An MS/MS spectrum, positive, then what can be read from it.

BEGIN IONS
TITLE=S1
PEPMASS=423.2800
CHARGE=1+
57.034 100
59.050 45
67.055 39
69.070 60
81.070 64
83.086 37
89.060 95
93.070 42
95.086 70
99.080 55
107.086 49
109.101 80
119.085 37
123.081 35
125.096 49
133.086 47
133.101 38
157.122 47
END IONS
Formula candidates: C21H43O6S+ (100% of fragment height). Small ions: 133.101 C10H13+, 119.085 C9H11+, 109.101 C8H13+, 107.086 C8H11+, 95.086 C7H11+, 93.070 C7H9+, 89.060 C4H9O2+, 83.086 C6H11+, 81.070 C6H9+, 69.070 C5H9+, 67.055 C5H7+, 59.050 C3H7O+, 57.034 C3H5O+. Observed at 3.6 min.

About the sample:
Organism or sample type: Homo sapiens
Instrument: Q Exactive
Study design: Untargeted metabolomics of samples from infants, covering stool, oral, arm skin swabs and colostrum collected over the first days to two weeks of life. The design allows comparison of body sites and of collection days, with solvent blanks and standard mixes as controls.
Run details: time: day 2; method: C18 reverse phase, positive ESI, Q Exactive; material: oral cavity swab; extract: ethanol-water (9:1)
Keywords: SEED, untargeted metabolomics, fecal
